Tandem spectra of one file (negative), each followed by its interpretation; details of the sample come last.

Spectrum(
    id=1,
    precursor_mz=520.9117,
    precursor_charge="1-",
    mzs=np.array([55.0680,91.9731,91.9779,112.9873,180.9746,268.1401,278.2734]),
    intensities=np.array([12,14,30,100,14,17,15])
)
Likely inorganic or metal-containing ion. Retention time: 19.2 min. CE 27.5.

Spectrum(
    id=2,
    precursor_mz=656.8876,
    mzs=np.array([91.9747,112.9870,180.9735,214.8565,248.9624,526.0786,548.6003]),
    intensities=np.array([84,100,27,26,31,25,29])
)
Likely inorganic or metal-containing ion. Retention time: 19.4 min. CE 27.5.

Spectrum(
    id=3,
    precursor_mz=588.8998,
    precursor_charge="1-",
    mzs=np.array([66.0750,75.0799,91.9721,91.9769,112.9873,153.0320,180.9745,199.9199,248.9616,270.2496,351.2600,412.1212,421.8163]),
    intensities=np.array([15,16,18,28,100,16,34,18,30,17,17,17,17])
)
Likely inorganic or metal-containing ion. Retention time: 19.2 min. CE 27.5.

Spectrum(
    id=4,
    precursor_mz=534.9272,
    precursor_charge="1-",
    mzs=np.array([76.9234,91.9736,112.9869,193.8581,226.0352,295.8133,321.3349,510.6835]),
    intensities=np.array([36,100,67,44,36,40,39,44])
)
Likely inorganic or metal-containing ion. Retention time: 19.3 min. CE 27.5.

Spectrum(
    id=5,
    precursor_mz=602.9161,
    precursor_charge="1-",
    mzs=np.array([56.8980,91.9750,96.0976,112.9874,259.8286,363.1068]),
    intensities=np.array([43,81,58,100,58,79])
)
Likely inorganic or metal-containing ion. Retention time: 19.1 min. CE 27.5.

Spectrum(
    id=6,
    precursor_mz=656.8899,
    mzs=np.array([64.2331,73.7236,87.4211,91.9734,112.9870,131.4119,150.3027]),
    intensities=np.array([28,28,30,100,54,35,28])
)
Likely inorganic or metal-containing ion. This scan alone may not settle the call. Retention time: 19.0 min. CE 27.5.

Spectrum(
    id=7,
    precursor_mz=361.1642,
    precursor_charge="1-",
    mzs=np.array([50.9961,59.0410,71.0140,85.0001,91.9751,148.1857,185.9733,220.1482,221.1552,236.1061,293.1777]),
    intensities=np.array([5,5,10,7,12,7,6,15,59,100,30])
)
Tentative formulas, best first: C20H25O6- (74% of fragment height). The first would be C20H26O6 as [M-H]-. If C20H25O6-: peaks explained: 221.1552 C14H21O2-, 71.0140 C3H3O2-. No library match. Retention time: 19.1 min. CE 27.5.

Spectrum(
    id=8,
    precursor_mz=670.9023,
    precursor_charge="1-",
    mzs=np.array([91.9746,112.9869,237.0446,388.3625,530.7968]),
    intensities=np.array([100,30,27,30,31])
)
Likely inorganic or metal-containing ion. Retention time: 19.4 min. CE 27.5.

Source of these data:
Sample origin: Mus musculus
MS platform: Thermo Q Exactive Orbitrap
Material: blood plasma
Treatment: dimethyl fumarate
Medium: control diet
Sample metadata: diet: ctrl; chromatography: Reversed phase; Thermo Acclaim C30 (150 x 2.1mm,3um); sample source: Plasma
Title: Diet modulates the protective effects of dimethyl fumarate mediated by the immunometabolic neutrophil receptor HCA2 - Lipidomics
